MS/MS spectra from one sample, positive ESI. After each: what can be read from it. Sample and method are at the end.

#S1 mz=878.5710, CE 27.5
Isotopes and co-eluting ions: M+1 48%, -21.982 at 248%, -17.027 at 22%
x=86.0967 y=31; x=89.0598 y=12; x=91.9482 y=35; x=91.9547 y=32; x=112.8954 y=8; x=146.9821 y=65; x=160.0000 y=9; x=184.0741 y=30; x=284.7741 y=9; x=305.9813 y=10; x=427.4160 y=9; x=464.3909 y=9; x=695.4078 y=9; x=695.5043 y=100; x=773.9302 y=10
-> Ion C50H82NNaO8P+, likely [M+Na]+ of C50H82NO8P; structure open. Class: Glycerophospholipids. Confidence 0.78. Retention time: 8.3 min.

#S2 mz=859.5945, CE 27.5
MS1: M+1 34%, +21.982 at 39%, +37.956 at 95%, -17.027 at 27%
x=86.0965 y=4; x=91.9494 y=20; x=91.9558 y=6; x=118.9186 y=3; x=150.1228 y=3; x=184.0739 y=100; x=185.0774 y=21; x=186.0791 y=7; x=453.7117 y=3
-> Tentative composition C49H84N2O8P+. This ion alone may not settle the call. Confidence 0.56. Retention time: 8.2 min.

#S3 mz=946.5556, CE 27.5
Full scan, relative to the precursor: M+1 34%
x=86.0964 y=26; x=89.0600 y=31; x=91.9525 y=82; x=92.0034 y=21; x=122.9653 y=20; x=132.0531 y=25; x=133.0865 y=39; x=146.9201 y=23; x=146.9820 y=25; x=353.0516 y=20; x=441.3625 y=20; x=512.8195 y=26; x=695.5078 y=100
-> Low-mass fragments fit 89.0600 C4H9O2+, 86.0964 C5H12N+. Possible markers: 89.0600 (polyethylene glycol unit), 86.0964 (leucine or isoleucine immonium). No confident formula. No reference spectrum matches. Retention time: 8.2 min.

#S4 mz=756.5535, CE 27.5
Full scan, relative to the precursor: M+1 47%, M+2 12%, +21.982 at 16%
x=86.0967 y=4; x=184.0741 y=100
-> Ion C42H79NO8P+, likely [M+H]+ of C42H78NO8P; structure open. Class: Glycerophospholipids. Confidence 0.93. Retention time: 8.3 min.

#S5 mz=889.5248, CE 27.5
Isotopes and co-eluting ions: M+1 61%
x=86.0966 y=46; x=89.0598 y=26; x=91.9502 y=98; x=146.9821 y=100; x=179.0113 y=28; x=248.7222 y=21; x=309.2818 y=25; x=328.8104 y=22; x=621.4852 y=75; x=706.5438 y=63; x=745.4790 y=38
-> Low-mass fragments fit 89.0598 C4H9O2+, 86.0966 C5H12N+. Possible markers: 89.0598 (polyethylene glycol unit), 86.0966 (leucine or isoleucine immonium). No confident formula. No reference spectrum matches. Retention time: 8.2 min.

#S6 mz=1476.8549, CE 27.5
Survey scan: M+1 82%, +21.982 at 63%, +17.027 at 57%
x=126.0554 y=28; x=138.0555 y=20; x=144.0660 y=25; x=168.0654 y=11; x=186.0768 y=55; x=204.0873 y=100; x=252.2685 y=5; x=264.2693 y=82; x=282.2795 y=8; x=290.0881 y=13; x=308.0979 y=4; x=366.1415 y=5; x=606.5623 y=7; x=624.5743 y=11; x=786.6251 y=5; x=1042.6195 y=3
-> Ion C73H126N3O27+, likely [M+H]+ of C73H125N3O27; structure open. Class: Sphingolipids. Confidence 0.83. Retention time: 8.3 min.

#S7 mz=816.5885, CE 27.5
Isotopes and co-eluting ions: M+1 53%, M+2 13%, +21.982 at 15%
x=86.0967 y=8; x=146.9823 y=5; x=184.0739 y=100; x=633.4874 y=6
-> Tentative composition C46H84NNaO7P+. Class: Glycerophospholipids. Confidence 0.57. Retention time: 8.3 min.

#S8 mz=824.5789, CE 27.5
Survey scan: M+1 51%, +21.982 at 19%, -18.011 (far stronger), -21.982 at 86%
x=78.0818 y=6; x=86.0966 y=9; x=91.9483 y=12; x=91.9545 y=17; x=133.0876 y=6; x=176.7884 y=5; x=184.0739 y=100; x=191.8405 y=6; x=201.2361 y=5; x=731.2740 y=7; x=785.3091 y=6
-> Ion C46H83NO9P+, likely [M+H]+ of C46H82NO9P; structure open. This scan alone may not settle the call. Confidence 0.75. Retention time: 8.2 min.

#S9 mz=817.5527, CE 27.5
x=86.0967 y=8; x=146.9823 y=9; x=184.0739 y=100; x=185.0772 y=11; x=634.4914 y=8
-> Tentative composition C45H80NNaO8P+. The selected precursor is its M+1 isotope peak. Confidence 0.71. The spectrum may be mixed. Retention time: 8.2 min.

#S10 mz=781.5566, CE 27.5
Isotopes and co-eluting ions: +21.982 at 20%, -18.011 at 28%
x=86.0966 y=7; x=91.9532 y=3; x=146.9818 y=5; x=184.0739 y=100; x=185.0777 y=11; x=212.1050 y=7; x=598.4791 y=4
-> Probably PC 36:5, C44H78NO8P, as [M+H]+. The selected precursor is its M+1 isotope peak. Confidence 0.73. Retention time: 8.2 min.

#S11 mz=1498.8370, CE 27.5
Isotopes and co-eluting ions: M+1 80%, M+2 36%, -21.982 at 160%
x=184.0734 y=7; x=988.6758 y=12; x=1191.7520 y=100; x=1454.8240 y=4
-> Ion C73H125N3NaO27+, likely [M+Na]+ of C73H125N3O27; structure open. This ion alone may not settle the call. Confidence 0.78. Retention time: 8.3 min.

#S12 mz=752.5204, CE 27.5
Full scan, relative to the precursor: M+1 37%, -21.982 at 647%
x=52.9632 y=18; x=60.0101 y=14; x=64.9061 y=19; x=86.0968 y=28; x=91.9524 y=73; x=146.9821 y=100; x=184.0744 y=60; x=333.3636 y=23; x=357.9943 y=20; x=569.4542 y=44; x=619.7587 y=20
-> Probably PC 32:2, C40H76NO8P, as [M+Na]+. Confidence 0.82. Retention time: 8.2 min.

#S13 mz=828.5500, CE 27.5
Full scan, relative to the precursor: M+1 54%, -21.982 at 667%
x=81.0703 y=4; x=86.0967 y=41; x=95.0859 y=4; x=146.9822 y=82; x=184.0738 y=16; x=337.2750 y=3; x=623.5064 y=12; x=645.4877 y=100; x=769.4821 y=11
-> Losses from the precursor: C3H9N to 769.4821. Tentative composition C46H80NNaO8P+. Class: Glycerophospholipids. Confidence 0.63. Retention time: 8.2 min.

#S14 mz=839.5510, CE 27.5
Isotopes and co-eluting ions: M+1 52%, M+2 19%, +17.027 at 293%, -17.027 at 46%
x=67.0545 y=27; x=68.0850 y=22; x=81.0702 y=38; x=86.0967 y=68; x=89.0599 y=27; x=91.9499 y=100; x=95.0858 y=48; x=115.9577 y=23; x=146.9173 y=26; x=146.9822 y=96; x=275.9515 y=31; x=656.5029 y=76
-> Low-mass fragments fit 95.0858 C7H11+, 89.0599 C4H9O2+, 86.0967 C5H12N+, 81.0702 C6H9+, 67.0545 C5H7+. Possible markers: 89.0599 (polyethylene glycol unit), 86.0967 (leucine or isoleucine immonium). No confident formula. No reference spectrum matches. Retention time: 8.3 min.

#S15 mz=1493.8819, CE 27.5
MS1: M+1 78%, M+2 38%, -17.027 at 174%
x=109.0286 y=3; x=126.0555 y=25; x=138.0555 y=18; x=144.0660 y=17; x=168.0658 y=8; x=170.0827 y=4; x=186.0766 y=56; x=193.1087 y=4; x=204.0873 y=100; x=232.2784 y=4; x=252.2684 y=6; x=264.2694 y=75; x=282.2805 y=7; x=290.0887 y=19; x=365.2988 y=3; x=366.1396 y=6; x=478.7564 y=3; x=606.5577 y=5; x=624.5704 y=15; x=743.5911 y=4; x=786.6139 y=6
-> Ion C73H129N4O27+, likely [M+NH4]+ of C73H125N3O27; structure open. Confidence 0.83. Retention time: 8.3 min.

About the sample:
Organism or sample type: Mus musculus
Mass spectrometer: Thermo Q Exactive Orbitrap
Treatment: vehicle
Material: blood plasma
Medium: high-fat diet
Sample metadata: sample source: Plasma; chromatography: Reversed phase; Thermo Acclaim C30 (150 x 2.1mm,3um); diet: HFD
Title: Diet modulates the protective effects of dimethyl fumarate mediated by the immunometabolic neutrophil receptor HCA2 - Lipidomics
